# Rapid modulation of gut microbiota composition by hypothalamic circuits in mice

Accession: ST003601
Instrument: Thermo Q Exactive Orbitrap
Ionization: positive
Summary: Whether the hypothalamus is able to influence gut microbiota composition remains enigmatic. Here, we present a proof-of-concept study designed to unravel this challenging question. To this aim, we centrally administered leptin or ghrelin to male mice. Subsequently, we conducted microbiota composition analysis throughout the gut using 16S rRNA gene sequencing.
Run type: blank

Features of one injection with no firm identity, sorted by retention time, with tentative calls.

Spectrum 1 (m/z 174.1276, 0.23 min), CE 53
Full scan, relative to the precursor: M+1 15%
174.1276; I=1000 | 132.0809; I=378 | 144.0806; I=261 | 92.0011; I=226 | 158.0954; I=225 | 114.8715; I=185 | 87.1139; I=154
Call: Ion formula C12H16N+; adduct and structure open. A better scan would help confirm this.

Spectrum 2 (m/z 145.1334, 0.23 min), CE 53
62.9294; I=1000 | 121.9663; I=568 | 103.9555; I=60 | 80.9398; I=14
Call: Ion formula C7H17N2O+; adduct and structure open. Another ion of the same compound would help confirm this. Much of the strong signal is not assigned to this ion. The spectrum may be mixed.

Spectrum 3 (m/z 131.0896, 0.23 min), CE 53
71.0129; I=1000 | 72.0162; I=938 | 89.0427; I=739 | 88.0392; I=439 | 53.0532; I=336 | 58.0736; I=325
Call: Ion formula C6H12NO2+; adduct and structure open. The selected precursor is its M+1 isotope peak. The spectrum may be mixed.

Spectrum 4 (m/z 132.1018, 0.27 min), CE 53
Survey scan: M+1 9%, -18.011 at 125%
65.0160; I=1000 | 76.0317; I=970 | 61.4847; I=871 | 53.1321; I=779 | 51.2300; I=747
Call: Ion formula C6H14NO2+; adduct and structure open. A better scan would help confirm this. Much of the strong signal is not assigned to this ion.

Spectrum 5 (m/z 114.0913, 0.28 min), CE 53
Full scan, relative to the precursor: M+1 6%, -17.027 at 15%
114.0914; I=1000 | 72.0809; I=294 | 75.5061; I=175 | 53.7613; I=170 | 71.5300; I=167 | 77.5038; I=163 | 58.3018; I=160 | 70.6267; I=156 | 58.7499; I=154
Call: Ion formula C6H12NO+; adduct and structure open. A better scan would help confirm this.

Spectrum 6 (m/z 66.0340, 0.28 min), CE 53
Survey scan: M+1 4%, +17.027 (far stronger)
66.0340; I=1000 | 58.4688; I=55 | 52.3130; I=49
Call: Best ion formula, uncertain: C4H4N+. Another ion of the same compound would help confirm this.

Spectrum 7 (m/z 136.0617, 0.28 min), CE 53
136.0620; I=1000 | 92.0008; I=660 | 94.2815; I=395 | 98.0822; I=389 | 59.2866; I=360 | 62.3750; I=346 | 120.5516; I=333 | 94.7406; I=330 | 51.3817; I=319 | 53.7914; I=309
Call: Ion formula C5H6N5+; adduct and structure open. A better scan would help confirm this. Much of the strong signal is not assigned to this ion.

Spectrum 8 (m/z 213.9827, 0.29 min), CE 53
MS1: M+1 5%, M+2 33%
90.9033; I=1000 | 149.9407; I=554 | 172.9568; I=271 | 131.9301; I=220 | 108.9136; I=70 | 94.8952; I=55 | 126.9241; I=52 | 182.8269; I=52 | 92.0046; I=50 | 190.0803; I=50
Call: Likely inorganic or metal-containing ion.

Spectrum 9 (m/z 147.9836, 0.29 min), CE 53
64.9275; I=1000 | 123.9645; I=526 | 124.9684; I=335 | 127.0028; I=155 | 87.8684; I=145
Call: Likely inorganic or metal-containing ion.

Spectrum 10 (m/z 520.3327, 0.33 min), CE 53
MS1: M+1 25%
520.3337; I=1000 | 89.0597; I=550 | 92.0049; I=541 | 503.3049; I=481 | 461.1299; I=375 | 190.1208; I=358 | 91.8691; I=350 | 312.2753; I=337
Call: Likely undecaethylene glycol, OCCOCCOCCOCCOCCOCCOCCOCCOCCOCCOCCO (C22H46O12, [M+NH4]+).

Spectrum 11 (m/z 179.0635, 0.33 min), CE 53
179.0639; I=1000 precursor | 136.0214; I=275 C7H6NS+ (C2H5N lost) | 92.0035; I=262 | 135.0135; I=180 C7H5NS+• | 61.9196; I=124
Call: Best ion formula, uncertain: C9H11N2S+.
Possible structures for C9H11N2S [M]+ (probability): N,N-dimethyl-1,3-benzothiazol-1-ium-1-amine, CN(C)[s+]1cnc2ccccc21 30%; CN(C)[n+]1csc2ccccc21 (in silico) 3%; something else 67%

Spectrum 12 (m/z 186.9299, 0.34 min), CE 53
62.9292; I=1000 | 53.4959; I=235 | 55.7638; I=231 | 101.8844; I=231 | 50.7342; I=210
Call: Likely inorganic or metal-containing ion. A better scan would help confirm this.

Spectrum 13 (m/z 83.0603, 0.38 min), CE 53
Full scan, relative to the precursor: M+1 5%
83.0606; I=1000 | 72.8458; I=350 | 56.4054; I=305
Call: Ion formula C4H7N2+; adduct and structure open. A better scan would help confirm this.

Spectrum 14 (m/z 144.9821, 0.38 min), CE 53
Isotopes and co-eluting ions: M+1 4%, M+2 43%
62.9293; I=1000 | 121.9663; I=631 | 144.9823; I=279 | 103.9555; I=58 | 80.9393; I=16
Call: Likely inorganic or metal-containing ion.

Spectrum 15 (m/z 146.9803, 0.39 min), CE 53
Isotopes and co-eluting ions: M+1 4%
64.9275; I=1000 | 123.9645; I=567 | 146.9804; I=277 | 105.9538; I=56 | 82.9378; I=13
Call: Likely inorganic or metal-containing ion.
